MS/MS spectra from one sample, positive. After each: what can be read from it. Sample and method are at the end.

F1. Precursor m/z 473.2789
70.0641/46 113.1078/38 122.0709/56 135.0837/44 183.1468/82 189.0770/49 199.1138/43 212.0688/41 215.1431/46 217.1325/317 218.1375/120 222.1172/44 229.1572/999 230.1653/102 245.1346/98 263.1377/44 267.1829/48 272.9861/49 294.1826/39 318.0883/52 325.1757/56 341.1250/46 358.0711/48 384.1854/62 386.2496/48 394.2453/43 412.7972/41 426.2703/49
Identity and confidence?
Ion C25H37N4O5+, likely [M+H]+ of C25H36N4O5; structure open. Class: Polypeptides. A better scan would help confirm this. Confidence 0.86. Eluted at 2.8 min.
Structure candidates for C25H36N4O5 [M+H]+, most likely first: CCC(C)C(NC(=O)C1CCCN1C(=O)C(Cc1ccccc1)NC(=O)C1CCCN1)C(=O)O (in silico), p=15%; CC(C)CC(NC(=O)C1CCCN1C(=O)C(Cc1ccccc1)NC(=O)C1CCCN1)C(=O)O (in silico), p=3%; something else, p=82%

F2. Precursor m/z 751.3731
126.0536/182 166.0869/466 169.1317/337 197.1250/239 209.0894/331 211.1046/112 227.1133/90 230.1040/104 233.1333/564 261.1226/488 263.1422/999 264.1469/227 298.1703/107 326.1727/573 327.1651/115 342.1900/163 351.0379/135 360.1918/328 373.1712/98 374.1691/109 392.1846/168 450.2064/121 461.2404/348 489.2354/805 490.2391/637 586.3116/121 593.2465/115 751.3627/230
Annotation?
Assigned ions: 298.1703 C9H24N5O6+, 263.1422 C19H19O+, 261.1226 C14H17N2O3+, 211.1046 C5H15N4O5+, 197.1250 C5H17N4O4+, 166.0869 C9H12NO2+. [M+H]+ of C38H50N6O10; probably CC(C)C(NC(=O)C1CCCN1C(=O)C(N)Cc1ccc(O)cc1)C(=O)NC(CCC(=O)O)C(=O)N1CCCC1C(=O)NC(Cc1ccccc1)C(=O)O or a near isomer. Confidence 0.71. Eluted at 2.8 min.
Structure candidates for C38H50N6O10 [M+H]+, most likely first: CC(C)C(NC(=O)C1CCCN1C(=O)C(N)Cc1ccc(O)cc1)C(=O)NC(CCC(=O)O)C(=O)N1CCCC1C(=O)NC(Cc1ccccc1)C(=O)O, p=71%; something else, p=29%

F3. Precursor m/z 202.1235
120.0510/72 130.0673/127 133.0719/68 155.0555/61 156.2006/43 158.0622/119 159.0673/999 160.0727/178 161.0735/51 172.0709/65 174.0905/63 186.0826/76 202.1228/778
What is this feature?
Tentatively 2-butyl-1H-quinolin-4-one, CCCCc1cc(=O)c2ccccc2[nH]1 (C13H15NO, [M+H]+). Class: Quinolines and derivatives. A better scan would help confirm this. Confidence 0.56. Eluted at 2.8 min.
Structure candidates for C13H15NO [M+H]+, most likely first: 2-butyl-1H-quinolin-4-one, CCCCc1cc(=O)c2ccccc2[nH]1, p=56%; 2-(2-methylpropyl)-1H-quinolin-4-one, CC(C)Cc1cc(=O)c2ccccc2[nH]1, p=5%; 3-butyl-1H-quinolin-4-one, CCCCc1c[nH]c2ccccc2c1=O, p=3%; something else, p=36%

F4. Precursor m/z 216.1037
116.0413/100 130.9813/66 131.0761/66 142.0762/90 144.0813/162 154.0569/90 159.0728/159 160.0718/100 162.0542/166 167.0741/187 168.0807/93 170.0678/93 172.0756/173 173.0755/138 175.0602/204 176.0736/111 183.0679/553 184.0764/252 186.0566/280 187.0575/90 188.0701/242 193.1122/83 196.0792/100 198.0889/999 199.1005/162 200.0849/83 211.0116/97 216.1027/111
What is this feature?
Precursor loses C2H4 to 188.0701, CH4O to 184.0764. Tentative composition C13H14NO2+. A better scan would help confirm this. Confidence 0.84. Eluted at 2.9 min.

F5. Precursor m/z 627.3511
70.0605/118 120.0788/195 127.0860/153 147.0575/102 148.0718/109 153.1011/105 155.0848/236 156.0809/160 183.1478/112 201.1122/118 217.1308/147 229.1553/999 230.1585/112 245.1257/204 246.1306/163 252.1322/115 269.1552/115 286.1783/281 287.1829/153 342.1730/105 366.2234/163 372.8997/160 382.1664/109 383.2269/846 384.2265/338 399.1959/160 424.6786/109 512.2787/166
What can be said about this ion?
Assigned ions: 512.2787 C28H38N3O6+, 246.1306 C18H16N+, 229.1553 C11H21N2O3+, 156.0809 C11H10N+, 155.0848 C12H11+, 127.0860 C6H11N2O+. Tentatively Isoleucine, L-prolyl-phenylalanyl-prolylglycyl-prolyl-, CCC(C)C(NC(=O)C1CCCN1C(=O)CNC(=O)C1CCCN1C(=O)C(Cc1ccccc1)NC(=O)C1CCCN1)C(=O)O or a related isomer (C32H46N6O7, [M+H]+). Confidence 0.68. Eluted at 2.9 min.
Structure candidates for C32H46N6O7 [M+H]+, most likely first: Isoleucine, L-prolyl-phenylalanyl-prolylglycyl-prolyl-, CCC(C)C(NC(=O)C1CCCN1C(=O)CNC(=O)C1CCCN1C(=O)C(Cc1ccccc1)NC(=O)C1CCCN1)C(=O)O, p=68%; something else, p=32%

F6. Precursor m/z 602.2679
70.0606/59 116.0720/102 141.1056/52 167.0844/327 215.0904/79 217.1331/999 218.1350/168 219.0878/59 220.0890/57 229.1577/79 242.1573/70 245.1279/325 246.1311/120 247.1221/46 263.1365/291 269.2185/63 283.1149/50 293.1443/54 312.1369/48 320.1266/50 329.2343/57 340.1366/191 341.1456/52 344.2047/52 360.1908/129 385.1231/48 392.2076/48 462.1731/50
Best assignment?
Ion C29H40N5O7S+, likely [M+H]+ of C29H39N5O7S; structure open. A better scan would help confirm this. Confidence 0.86. Eluted at 3.0 min.
Structure candidates for C29H39N5O7S [M+H]+, most likely first: CSCCC(NC(=O)C1CCC(=O)N1)C(=O)N1CCCC1C(=O)NC(Cc1ccccc1)C(=O)N1CCCC1C(=O)O (in silico), p=18%; something else, p=82%

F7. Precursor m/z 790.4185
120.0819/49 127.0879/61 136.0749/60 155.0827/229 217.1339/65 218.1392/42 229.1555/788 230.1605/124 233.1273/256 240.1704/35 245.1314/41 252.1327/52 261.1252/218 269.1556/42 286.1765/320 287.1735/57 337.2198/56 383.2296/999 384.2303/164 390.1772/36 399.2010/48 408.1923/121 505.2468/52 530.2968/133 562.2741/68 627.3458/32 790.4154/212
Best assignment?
Tentatively CCC(C)C(NC(=O)C1CCCN1C(=O)CNC(=O)C1CCCN1C(=O)C(Cc1ccccc1)NC(=O)C1CCCN1C(=O)C(N)Cc1ccc(O)cc1)C(=O)O or a related isomer (C41H55N7O9, [M+H]+). A better scan would help confirm this. Confidence 0.55. Eluted at 3.0 min.
Structure candidates for C41H55N7O9 [M+H]+, most likely first: CCC(C)C(NC(=O)C1CCCN1C(=O)CNC(=O)C1CCCN1C(=O)C(Cc1ccccc1)NC(=O)C1CCCN1C(=O)C(N)Cc1ccc(O)cc1)C(=O)O, p=55%; CC(C)CC(NC(=O)C1CCCN1C(=O)CNC(=O)C1CCCN1C(=O)C(Cc1ccccc1)NC(=O)C1CCCN1C(=O)C(N)Cc1ccc(O)cc1)C(=O)O (in silico), p=3%; something else, p=42%

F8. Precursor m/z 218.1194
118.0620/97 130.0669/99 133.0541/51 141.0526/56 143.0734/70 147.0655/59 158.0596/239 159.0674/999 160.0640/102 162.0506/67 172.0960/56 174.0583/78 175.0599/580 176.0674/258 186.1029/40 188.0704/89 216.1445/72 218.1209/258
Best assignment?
Tentative composition C13H16NO2+. A better scan would help confirm this. Confidence 0.81. Eluted at 3.0 min.
Structure candidates for C13H15NO2 [M+H]+, most likely first: 2-butyl-1-hydroxyquinolin-4-one, CCCCc1cc(=O)c2ccccc2n1O, p=10%; CC(C)Cc1cc(=O)c2ccccc2n1O (in silico), p=3%; something else, p=87%

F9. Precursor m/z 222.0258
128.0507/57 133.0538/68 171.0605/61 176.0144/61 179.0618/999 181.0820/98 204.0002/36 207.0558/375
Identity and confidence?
Reads as calcium adduct ion (CaC9H12NOS+). Confidence 0.74. Eluted at 3.3 min.

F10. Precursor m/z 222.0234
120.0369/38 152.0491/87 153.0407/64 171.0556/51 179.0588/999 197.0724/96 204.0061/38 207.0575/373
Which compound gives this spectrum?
Reads as calcium adduct ion (CaC9H12NOS+). Confidence 0.74. Eluted at 3.4 min.

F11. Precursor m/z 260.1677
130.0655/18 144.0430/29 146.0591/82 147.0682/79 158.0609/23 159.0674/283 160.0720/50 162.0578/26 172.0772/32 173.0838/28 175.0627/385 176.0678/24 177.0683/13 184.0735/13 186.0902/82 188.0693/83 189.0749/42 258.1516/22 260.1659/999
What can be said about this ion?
Reads as calcium adduct ion (CaC15H26N+). Confidence 0.70. Eluted at 3.5 min.

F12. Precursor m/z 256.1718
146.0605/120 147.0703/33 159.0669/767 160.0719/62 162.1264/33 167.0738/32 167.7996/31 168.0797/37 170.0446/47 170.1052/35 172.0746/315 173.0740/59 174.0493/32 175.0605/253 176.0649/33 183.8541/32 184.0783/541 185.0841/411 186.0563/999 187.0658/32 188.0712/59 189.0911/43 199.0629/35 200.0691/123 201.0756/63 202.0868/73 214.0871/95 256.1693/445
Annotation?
Fragments: 172.0746 C11H10NO+, 146.0605 C9H8NO+. Composition C17H22NO+; not identified further. Eluted at 4.2 min.

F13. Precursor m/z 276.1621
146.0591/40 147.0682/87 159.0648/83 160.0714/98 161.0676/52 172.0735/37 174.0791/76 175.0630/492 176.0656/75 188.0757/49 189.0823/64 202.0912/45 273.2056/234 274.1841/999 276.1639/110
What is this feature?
Ion C16H22NO3+, likely [M+H]+ of C16H21NO3; structure open. Some main peaks are unassigned, so the spectrum may be mixed. Eluted at 4.3 min.

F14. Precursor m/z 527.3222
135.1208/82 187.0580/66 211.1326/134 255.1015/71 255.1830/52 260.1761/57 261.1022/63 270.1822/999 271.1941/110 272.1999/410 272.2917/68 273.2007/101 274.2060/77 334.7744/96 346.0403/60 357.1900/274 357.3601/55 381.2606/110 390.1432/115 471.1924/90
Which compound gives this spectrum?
Precursor loses C6H10O4 to 381.2606. [M+Na]+ of C26H48O9; probably Rha-C10-C10, CCCCCCCC(CC(=O)O)OC(=O)CC(CCCCCCC)OC1OC(C)C(O)C(O)C1O or a near isomer. Class: Fatty Acyls. A better scan would help confirm this. Confidence 0.74. Eluted at 4.4 min.
Structure candidates for C26H48O9 [M+Na]+, most likely first: Rha-C10-C10, CCCCCCCC(CC(=O)O)OC(=O)CC(CCCCCCC)OC1OC(C)C(O)C(O)C1O, p=74%; something else, p=26%

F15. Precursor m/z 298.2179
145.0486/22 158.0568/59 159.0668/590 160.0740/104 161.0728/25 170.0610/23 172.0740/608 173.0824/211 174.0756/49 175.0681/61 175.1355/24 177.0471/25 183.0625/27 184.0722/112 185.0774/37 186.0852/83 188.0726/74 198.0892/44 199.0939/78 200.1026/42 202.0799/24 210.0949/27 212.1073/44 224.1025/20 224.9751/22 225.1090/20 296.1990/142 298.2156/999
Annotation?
Fragments: 198.0892 C13H12NO+, 172.0740 C11H10NO+, 160.0740 C10H10NO+. Tentatively CCCCCCCCC=CCc1cc(=O)c2ccccc2[nH]1 or a related isomer (C20H27NO, [M+H]+). Class: Quinolines and derivatives. Confidence 0.51. Eluted at 4.5 min.
Structure candidates for C20H27NO [M+H]+, most likely first: CCCCCCCCC=CCc1cc(=O)c2ccccc2[nH]1, p=51%; 2-[(E)-dec-1-enyl]-1-methylquinolin-4-one, CCCCCCCCC=Cc1cc(=O)c2ccccc2n1C, p=6%; 2-octyl-1-prop-1-enylquinolin-4-one, CC=Cn1c(CCCCCCCC)cc(=O)c2ccccc21, p=4%; something else, p=39%

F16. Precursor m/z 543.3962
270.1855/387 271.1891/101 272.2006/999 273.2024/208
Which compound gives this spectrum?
Fragments: 272.2006 C18H26NO+, 270.1855 C18H24NO+. Tentative composition C36H51N2O2+. Confidence 0.77. Eluted at 4.5 min.

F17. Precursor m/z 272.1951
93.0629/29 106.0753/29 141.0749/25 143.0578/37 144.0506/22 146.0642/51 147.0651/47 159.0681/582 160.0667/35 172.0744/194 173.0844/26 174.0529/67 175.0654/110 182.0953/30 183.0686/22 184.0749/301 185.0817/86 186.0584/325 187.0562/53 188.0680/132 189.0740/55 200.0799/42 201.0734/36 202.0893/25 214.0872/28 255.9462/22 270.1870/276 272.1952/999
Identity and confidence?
Reads as magnesium adduct ion (MgC13H27N3Na+). Confidence 0.73. Eluted at 4.6 min.

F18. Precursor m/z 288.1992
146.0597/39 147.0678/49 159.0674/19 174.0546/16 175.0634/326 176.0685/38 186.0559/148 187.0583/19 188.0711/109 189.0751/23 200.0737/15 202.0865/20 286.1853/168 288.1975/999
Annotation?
Reads as calcium adduct ion (CaC17H30N+). Confidence 0.56. Eluted at 4.7 min.

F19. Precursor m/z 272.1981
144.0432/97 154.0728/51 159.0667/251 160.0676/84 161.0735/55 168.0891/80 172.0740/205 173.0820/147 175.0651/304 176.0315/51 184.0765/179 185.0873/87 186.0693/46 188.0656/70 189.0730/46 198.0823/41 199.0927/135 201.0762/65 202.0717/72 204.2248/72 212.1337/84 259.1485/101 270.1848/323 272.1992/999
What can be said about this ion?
Reads as magnesium adduct ion (MgC13H27N3Na+). A better scan would help confirm this. Confidence 0.64. Eluted at 4.7 min.

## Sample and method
Organism or sample type: Pseudomonas aeruginosa
Acquired on: microTOF LC
Extract: ethyl acetate/methanol
Genotype: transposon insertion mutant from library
Strain: PA14
Project: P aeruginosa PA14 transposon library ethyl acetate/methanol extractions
